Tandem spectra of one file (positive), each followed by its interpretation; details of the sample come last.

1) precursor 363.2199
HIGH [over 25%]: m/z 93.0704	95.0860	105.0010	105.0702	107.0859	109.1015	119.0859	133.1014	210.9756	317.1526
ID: Fragments with one fitting formula: 119.0859 C9H11+, 109.1015 C8H13+, 107.0859 C8H11+, 105.0702 C8H9+, 95.0860 C7H11+, 93.0704 C7H9+. RT 10.4 min.

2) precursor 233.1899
HIGH [over 25%]: m/z 233.1901 [C16H25O+ (precursor)]
MID [5 to 25%]: m/z 109.0288	131.0853 [C10H11+]	145.1013	159.1175 [C12H15+ (C4H10O lost)]	173.1323 [C13H17+ (C3H8O lost)]	177.0906	177.1275 [C12H17O+ (C4H8 lost)]	215.1435	215.1800 [C16H23+ (H2O lost)]
ID: Composition C16H25O+; not identified further. RT 10.4 min.

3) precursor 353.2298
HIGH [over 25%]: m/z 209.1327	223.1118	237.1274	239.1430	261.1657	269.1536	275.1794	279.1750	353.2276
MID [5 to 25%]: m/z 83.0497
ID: Tentative composition C18H34NaO5+. This ion alone may not settle the call. RT 10.4 min.

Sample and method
Source given for the study: environmental samples
MS platform: Q Exactive
Preparation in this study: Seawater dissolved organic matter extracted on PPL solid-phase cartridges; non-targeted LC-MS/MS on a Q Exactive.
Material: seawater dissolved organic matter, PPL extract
Extract: PPL solid-phase extraction
Setting: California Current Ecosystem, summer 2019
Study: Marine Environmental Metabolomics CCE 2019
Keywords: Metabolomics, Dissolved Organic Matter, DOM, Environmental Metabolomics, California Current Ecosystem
